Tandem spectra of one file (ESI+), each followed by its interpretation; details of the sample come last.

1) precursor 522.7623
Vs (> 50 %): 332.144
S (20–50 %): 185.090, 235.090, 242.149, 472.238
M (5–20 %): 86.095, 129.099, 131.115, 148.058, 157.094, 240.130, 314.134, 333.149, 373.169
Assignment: By mass alone: 86.095 C5H12N+. Possible markers: 86.095 (leucine or isoleucine immonium). No formula scored well. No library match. RT = 2.9 min

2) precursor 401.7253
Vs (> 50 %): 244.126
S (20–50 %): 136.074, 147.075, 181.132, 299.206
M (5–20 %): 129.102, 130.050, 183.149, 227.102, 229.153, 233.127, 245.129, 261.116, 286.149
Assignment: By mass alone: 129.102 C6H13N2O+. No formula scored well. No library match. RT = 3.0 min

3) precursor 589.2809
Vs (> 50 %): 187.104
S (20–50 %): 171.077, 215.102, 294.144
M (5–20 %): 86.097 [C5H12N+], 169.093, 181.057, 188.104, 212.093, 229.115, 245.072 [C4H13N4O8+], 295.137, 326.128 [C9H20N5O8+], 344.149 [C12H26NO10+]
Assignment: Likely formula C24H40N6O11 ([M+H]+, ion C24H41N6O11+). A better scan would help confirm this. RT = 3.0 min.
Possible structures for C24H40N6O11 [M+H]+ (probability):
  CC(C)CC(NC(=O)C(CC(N)=O)NC(=O)C(CCC(=O)O)NC(=O)C(NC(=O)C(N)CC(=O)O)C(C)C)C(=O)O (in silico): 0.07
  CCC(C)C(NC(=O)C(CC(N)=O)NC(=O)C(CCC(=O)O)NC(=O)C(NC(=O)C(N)CC(=O)O)C(C)C)C(=O)O (in silico): 0.04
  something else: 0.89

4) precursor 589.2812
Vs (> 50 %): 187.105 [C8H15N2O3+]
S (20–50 %): 215.101
M (5–20 %): 129.100, 188.109, 212.091, 216.096 [C8H14N3O4+], 227.080 [C13H11N2O2+], 229.116, 230.150, 244.091 [C9H14N3O5+], 246.141, 294.144, 344.148, 459.174
Assignment: Likely formula C24H40N6O11 ([M+H]+, ion C24H41N6O11+). A better scan would help confirm this. RT = 3.0 min.
Possible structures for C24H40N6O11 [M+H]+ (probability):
  CC(C)CC(NC(=O)C(CC(N)=O)NC(=O)C(CCC(=O)O)NC(=O)C(NC(=O)C(N)CC(=O)O)C(C)C)C(=O)O (in silico): 0.06
  CCC(C)C(NC(=O)C(CC(N)=O)NC(=O)C(CCC(=O)O)NC(=O)C(NC(=O)C(N)CC(=O)O)C(C)C)C(=O)O (in silico): 0.04
  something else: 0.90

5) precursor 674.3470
Vs (> 50 %): 244.128
S (20–50 %): 215.138 [C10H19N2O3+]
M (5–20 %): 147.073, 187.142 [C9H19N2O2+], 217.081, 233.129, 245.132, 261.122 [C14H17N2O3+], 431.211, 504.239, 505.252
W (≤ 5 %): 148.060, 268.164 [C13H22N3O3+], 316.148
Assignment: Likely formula C32H47N7O9 ([M+H]+, ion C32H48N7O9+). RT = 3.1 min.
Possible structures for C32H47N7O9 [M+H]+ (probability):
  CC(N)C(=O)NC(C(=O)N1CCCC1C(=O)NC(Cc1ccc(O)cc1)C(=O)N1CCCC1C(=O)NC(CCC(N)=O)C(=O)O)C(C)C: 0.15
  something else: 0.85

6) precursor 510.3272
Vs (> 50 %): 213.122 [C10H17N2O3+]
S (20–50 %): 199.142 [C10H19N2O2+]
M (5–20 %): 116.070 [C5H10NO2+], 171.146, 183.145, 197.125, 214.124, 225.121 [C11H17N2O3+]
W (≤ 5 %): 110.070, 120.080 [C8H10N+], 129.100, 169.135, 172.152, 226.114
Assignment: Likely CC(C)C(N)C(=O)NC(C(=O)NC(C(=O)N1CCCC1C(=O)N1CCCC1C(=O)O)C(C)C)C(C)C or a close isomer (C25H43N5O6, [M+H]+). Class: Polypeptides. RT = 3.1 min.
Possible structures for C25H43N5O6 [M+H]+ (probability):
  CC(C)C(N)C(=O)NC(C(=O)NC(C(=O)N1CCCC1C(=O)N1CCCC1C(=O)O)C(C)C)C(C)C: 0.74
  something else: 0.26

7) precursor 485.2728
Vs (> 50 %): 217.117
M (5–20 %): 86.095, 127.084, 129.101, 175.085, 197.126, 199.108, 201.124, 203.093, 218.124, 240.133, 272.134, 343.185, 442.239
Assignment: By mass alone: 86.095 C5H12N+. No formula scored well. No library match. RT = 3.1 min

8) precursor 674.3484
Vs (> 50 %): 244.128
M (5–20 %): 147.074 [C5H11N2O3+], 233.128 [C13H17N2O2+], 245.129, 261.125 [C19H17O+], 268.162 [C13H22N3O3+], 407.191, 504.246 [C29H34N3O5+]
W (≤ 5 %): 143.118, 171.076, 171.111, 227.101, 332.159, 505.243
Assignment: Tentatively CC(N)C(=O)NC(C(=O)N1CCCC1C(=O)NC(Cc1ccc(O)cc1)C(=O)N1CCCC1C(=O)NC(CCC(N)=O)C(=O)O)C(C)C or a related isomer (C32H47N7O9, [M+H]+). RT = 3.1 min.
Possible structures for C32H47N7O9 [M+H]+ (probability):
  CC(N)C(=O)NC(C(=O)N1CCCC1C(=O)NC(Cc1ccc(O)cc1)C(=O)N1CCCC1C(=O)NC(CCC(N)=O)C(=O)O)C(C)C: 0.50
  something else: 0.50

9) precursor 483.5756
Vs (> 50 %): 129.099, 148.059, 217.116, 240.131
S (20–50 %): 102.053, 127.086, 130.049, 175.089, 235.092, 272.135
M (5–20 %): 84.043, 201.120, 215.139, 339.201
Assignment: By mass alone: 102.053 C4H8NO2+. No formula scored well. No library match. RT = 3.1 min

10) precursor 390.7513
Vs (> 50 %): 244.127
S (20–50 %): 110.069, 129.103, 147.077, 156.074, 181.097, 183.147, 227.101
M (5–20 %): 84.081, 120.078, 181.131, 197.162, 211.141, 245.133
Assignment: By mass alone: 84.081 C5H10N+. No formula scored well. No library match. RT = 3.2 min

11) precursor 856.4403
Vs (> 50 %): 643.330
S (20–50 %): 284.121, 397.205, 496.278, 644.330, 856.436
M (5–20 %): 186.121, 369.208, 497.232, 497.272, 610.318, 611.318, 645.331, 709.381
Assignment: Likely formula C37H61N9O14 ([M+H]+, ion C37H62N9O14+). Class: Carboxylic acids and derivatives. RT = 3.2 min.
Possible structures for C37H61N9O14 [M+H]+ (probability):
  CCC(C)C(NC(=O)C(CCC(=O)O)NC(=O)CNC(=O)C1CCCN1C(=O)C(NC(=O)C(N)CC(N)=O)C(C)C)C(=O)NC(C(=O)NC(CCC(=O)O)C(=O)O)C(C)C (in silico): 0.07
  CC(C)CC(NC(=O)C(CCC(=O)O)NC(=O)CNC(=O)C1CCCN1C(=O)C(NC(=O)C(N)CC(N)=O)C(C)C)C(=O)NC(C(=O)NC(CCC(=O)O)C(=O)O)C(C)C (in silico): 0.04
  something else: 0.89

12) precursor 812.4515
Vs (> 50 %): 312.189, 528.299
S (20–50 %): 217.115, 285.154, 529.300
M (5–20 %): 186.086 [C7H12N3O3+], 211.140, 294.176, 313.192, 318.162, 495.286, 596.339, 597.338, 812.446 [C36H62N9O12+ (precursor)]
Assignment: Likely formula C36H61N9O12 ([M+H]+, ion C36H62N9O12+). RT = 3.2 min

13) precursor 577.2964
Vs (> 50 %): 136.074 [C8H10NO+], 301.073
S (20–50 %): 175.089, 229.150
M (5–20 %): 86.097 [C5H12N+], 110.069 [C5H8N3+], 127.088, 155.079 [C7H11N2O2+], 181.098 [C14H13+], 201.119, 215.134, 229.114 [C5H17N4O6+], 286.172, 349.144 [C11H21N6O7+]
Assignment: Likely formula C27H40N6O8 ([M+H]+, ion C27H41N6O8+). Class: Polypeptides. A better scan would help confirm this. RT = 3.3 min

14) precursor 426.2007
Vs (> 50 %): 120.079 [C8H10N+], 136.074 [C8H10NO+]
S (20–50 %): 116.070 [C5H10NO2+], 155.080 [C7H11N2O2+]
M (5–20 %): 91.055, 102.052, 103.050 [C3H7N2O2+], 175.123 [C11H15N2+], 186.121 [C8H16N3O2+], 201.120 [C9H17N2O3+], 256.130 [C16H18NO2+], 283.144, 284.121 [C12H18N3O5+], 414.227
Assignment: Tentatively Phe-Tyr-Pro, NC(Cc1ccccc1)C(=O)NC(Cc1ccc(O)cc1)C(=O)N1CCCC1C(=O)O or a related isomer (C23H27N3O5, [M+H]+). RT = 3.3 min.
Possible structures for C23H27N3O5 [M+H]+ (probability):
  Phe-Tyr-Pro, NC(Cc1ccccc1)C(=O)NC(Cc1ccc(O)cc1)C(=O)N1CCCC1C(=O)O: 0.58
  Tyr-Phe-Pro, NC(Cc1ccc(O)cc1)C(=O)NC(Cc1ccccc1)C(=O)N1CCCC1C(=O)O: 0.09
  something else: 0.33

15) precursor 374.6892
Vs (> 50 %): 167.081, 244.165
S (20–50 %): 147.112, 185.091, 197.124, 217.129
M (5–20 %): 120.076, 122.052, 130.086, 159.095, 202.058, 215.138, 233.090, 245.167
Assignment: By mass alone: 130.086 C6H12NO2+. No formula scored well. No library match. RT = 3.3 min

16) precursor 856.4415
Vs (> 50 %): 643.333
S (20–50 %): 284.121, 397.212, 496.275, 644.333, 856.440 [C37H62N9O14+ (precursor)]
M (5–20 %): 214.117 [C9H16N3O3+], 369.211, 398.208, 468.288, 497.238, 610.322, 642.342, 709.395
Assignment: Likely formula C37H61N9O14 ([M+H]+, ion C37H62N9O14+). RT = 3.3 min.
Possible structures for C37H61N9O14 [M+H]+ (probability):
  CCC(C)C(NC(=O)C(CCC(=O)O)NC(=O)CNC(=O)C1CCCN1C(=O)C(NC(=O)C(N)CC(N)=O)C(C)C)C(=O)NC(C(=O)NC(CCC(=O)O)C(=O)O)C(C)C (in silico): 0.07
  CC(C)CC(NC(=O)C(CCC(=O)O)NC(=O)CNC(=O)C1CCCN1C(=O)C(NC(=O)C(N)CC(N)=O)C(C)C)C(=O)NC(C(=O)NC(CCC(=O)O)C(=O)O)C(C)C (in silico): 0.04
  something else: 0.89

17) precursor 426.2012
Vs (> 50 %): 120.079 [C8H10N+], 136.074 [C8H10NO+]
M (5–20 %): 84.078, 86.095 [C5H12N+], 116.068 [C5H10NO2+], 127.085 [C6H11N2O+], 155.080 [C7H11N2O2+], 201.119, 244.164 [C11H22N3O3+], 284.124
W (≤ 5 %): 119.050, 121.084, 137.080, 141.101 [C7H13N2O+]
Assignment: Tentatively Phe-Tyr-Pro, NC(Cc1ccccc1)C(=O)NC(Cc1ccc(O)cc1)C(=O)N1CCCC1C(=O)O or a related isomer (C23H27N3O5, [M+H]+). Class: Carboxylic acids and derivatives. RT = 3.3 min.
Possible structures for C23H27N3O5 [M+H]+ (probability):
  Phe-Tyr-Pro, NC(Cc1ccccc1)C(=O)NC(Cc1ccc(O)cc1)C(=O)N1CCCC1C(=O)O: 0.59
  Tyr-Phe-Pro, NC(Cc1ccc(O)cc1)C(=O)NC(Cc1ccccc1)C(=O)N1CCCC1C(=O)O: 0.09
  something else: 0.32

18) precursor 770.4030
Vs (> 50 %): 472.233
S (20–50 %): 226.116, 355.155, 473.243, 770.401 [C33H56N9O12+ (precursor)]
M (5–20 %): 227.120, 299.165, 356.156, 396.217, 455.203, 474.231, 653.325, 752.391 [C33H54N9O11+ loss of H2O], 753.388
Assignment: Best ion formula, uncertain: C33H56N9O12+. RT = 3.3 min

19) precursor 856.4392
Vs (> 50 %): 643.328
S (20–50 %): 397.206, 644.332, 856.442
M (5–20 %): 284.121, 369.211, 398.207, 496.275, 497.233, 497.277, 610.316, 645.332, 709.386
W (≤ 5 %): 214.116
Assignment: Likely formula C37H61N9O14 ([M+H]+, ion C37H62N9O14+). Class: Carboxylic acids and derivatives. RT = 3.3 min.
Possible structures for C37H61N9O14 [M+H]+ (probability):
  CCC(C)C(NC(=O)C(CCC(=O)O)NC(=O)CNC(=O)C1CCCN1C(=O)C(NC(=O)C(N)CC(N)=O)C(C)C)C(=O)NC(C(=O)NC(CCC(=O)O)C(=O)O)C(C)C (in silico): 0.07
  CC(C)CC(NC(=O)C(CCC(=O)O)NC(=O)CNC(=O)C1CCCN1C(=O)C(NC(=O)C(N)CC(N)=O)C(C)C)C(=O)NC(C(=O)NC(CCC(=O)O)C(=O)O)C(C)C (in silico): 0.04
  something else: 0.89

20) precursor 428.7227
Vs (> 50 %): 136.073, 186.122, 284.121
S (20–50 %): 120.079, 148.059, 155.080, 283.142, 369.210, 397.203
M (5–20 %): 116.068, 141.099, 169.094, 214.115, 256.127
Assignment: By mass alone: 116.068 C5H10NO2+. No formula scored well. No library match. RT = 3.3 min

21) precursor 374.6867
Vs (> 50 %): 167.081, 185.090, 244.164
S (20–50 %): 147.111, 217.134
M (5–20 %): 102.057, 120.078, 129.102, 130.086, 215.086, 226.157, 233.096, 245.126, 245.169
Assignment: By mass alone: 130.086 C6H12NO2+. No formula scored well. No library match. RT = 3.3 min

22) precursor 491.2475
Vs (> 50 %): 227.104 [C15H15O2+], 263.136 [C14H19N2O3+], 324.154
S (20–50 %): 102.055 [C4H8NO2+], 126.054 [C6H8NO2+], 129.101 [C6H13N2O+], 171.072, 195.113 [C10H15N2O2+], 199.104 [C9H15N2O3+], 201.121 [C9H17N2O3+], 219.133 [C9H19N2O4+], 296.119 [C13H18N3O5+], 296.160, 437.234 [C21H33N4O6+ loss of C3H2O]
Assignment: Likely formula C24H34N4O7 ([M+H]+, ion C24H35N4O7+). RT = 3.3 min.
Possible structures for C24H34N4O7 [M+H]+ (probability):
  CCC(C)C(NC(=O)C(N)CC(=O)O)C(=O)N1CCCC1C(=O)NC(Cc1ccccc1)C(=O)O: 0.15
  CC(C)C(NC(=O)C(N)CCC(=O)O)C(=O)N1CCCC1C(=O)NC(Cc1ccccc1)C(=O)O (in silico): 0.05
  CC(C)C(N)C(=O)NC(CCC(=O)O)C(=O)N1CCCC1C(=O)NC(Cc1ccccc1)C(=O)O (in silico): 0.03
  something else: 0.77

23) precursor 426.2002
Vs (> 50 %): 136.075 [C8H10NO+]
S (20–50 %): 116.068 [C5H10NO2+], 120.079 [C8H10N+], 155.080 [C7H11N2O2+], 284.122 [C12H18N3O5+]
M (5–20 %): 119.048 [C8H7O+], 121.085, 127.085 [C6H11N2O+], 137.076, 141.103, 148.058 [C5H10NO4+], 186.125 [C13H16N+], 256.126 [C11H18N3O4+], 283.140 [C17H19N2O2+]
Assignment: Tentatively Phe-Tyr-Pro, NC(Cc1ccccc1)C(=O)NC(Cc1ccc(O)cc1)C(=O)N1CCCC1C(=O)O or a related isomer (C23H27N3O5, [M+H]+). Class: Carboxylic acids and derivatives. RT = 3.3 min.
Possible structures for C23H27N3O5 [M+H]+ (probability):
  Phe-Tyr-Pro, NC(Cc1ccccc1)C(=O)NC(Cc1ccc(O)cc1)C(=O)N1CCCC1C(=O)O: 0.60
  Tyr-Phe-Pro, NC(Cc1ccc(O)cc1)C(=O)NC(Cc1ccccc1)C(=O)N1CCCC1C(=O)O: 0.09
  something else: 0.31

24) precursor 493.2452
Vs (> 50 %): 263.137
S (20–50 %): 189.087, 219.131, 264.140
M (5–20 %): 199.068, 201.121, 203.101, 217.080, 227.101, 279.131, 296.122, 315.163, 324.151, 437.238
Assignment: No formula scored well. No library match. RT = 3.4 min

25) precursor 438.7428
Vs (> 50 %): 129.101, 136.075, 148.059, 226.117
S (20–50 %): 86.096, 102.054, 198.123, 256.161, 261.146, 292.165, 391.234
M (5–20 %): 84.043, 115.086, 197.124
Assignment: By mass alone: 115.086 C5H11N2O+, 102.054 C4H8NO2+, 86.096 C5H12N+. Possible markers: 86.096 (leucine or isoleucine immonium). No formula scored well. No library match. RT = 3.4 min

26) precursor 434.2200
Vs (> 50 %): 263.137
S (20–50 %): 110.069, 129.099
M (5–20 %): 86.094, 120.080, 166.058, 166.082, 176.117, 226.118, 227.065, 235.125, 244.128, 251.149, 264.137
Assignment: By mass alone: 120.080 C8H10N+, 86.094 C5H12N+. Possible markers: 120.080 (phenylalanine immonium). No formula scored well. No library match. RT = 3.4 min

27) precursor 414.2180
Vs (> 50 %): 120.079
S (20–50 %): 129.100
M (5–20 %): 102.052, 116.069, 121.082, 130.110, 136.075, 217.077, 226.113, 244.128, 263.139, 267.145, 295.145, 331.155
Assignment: By mass alone: 116.069 C5H10NO2+. No formula scored well. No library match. RT = 3.4 min

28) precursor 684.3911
Vs (> 50 %): 230.112, 243.130
S (20–50 %): 356.213
M (5–20 %): 86.095 [C5H12N+], 187.101, 201.080, 201.119, 215.131, 217.115, 231.119, 244.128, 245.112, 340.194, 455.285
Assignment: Likely formula C31H53N7O10 ([M+H]+, ion C31H54N7O10+). Class: Carboxylic acids and derivatives. A better scan would help confirm this. RT = 3.4 min

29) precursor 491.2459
Vs (> 50 %): 263.136 [C14H19N2O3+]
S (20–50 %): 201.123 [C9H17N2O3+]
M (5–20 %): 102.054 [C4H8NO2+], 110.070 [C5H8N3+], 120.079 [C8H10N+], 129.101 [C6H13N2O+], 136.074 [C8H10NO+], 181.095 [C9H13N2O2+], 185.164 [C10H21N2O+], 199.069 [C8H11N2O4+], 203.099 [C8H15N2O4+], 209.089 [C10H13N2O3+], 229.152, 264.140
Assignment: Best ion formula, uncertain: C24H35N4O7+. RT = 3.5 min

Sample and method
Source: Mus musculus
MS platform: maXis
Preparation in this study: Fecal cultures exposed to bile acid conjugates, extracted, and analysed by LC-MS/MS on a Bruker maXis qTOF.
Material: fecal culture
Treatment: Leu-conjugated bile acid
Dose: 5 uM
Method: LC-MS maXis
Title: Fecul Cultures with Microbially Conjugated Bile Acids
Keywords: Bile acid
